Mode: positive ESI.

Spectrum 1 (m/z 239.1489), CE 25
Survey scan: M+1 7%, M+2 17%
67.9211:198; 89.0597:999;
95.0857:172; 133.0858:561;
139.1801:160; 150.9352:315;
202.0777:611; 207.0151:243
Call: Tentatively pentaethylene glycol, OCCOCCOCCOCCOCCO (C10H22O6, [M+H]+). Elutes at 13.1 min.
Structure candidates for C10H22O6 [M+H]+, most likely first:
pentaethylene glycol, OCCOCCOCCOCCOCCO (51%)
something else (49%)
Peak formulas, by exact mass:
133.0858 = C6H13O3+
95.0857 = C7H11+
89.0597 = C4H9O2+

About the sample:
Organism or sample type: Homo sapiens
Mass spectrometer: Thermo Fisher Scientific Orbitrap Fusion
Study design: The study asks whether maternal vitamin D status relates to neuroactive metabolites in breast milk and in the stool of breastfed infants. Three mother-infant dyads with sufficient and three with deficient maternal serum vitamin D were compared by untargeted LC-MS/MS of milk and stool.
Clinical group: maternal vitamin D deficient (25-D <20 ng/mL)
Material: infant stool
Extract: methanol
Run details: sample source: Infant Stool MS Ionization; vitamin d status: Low
Project: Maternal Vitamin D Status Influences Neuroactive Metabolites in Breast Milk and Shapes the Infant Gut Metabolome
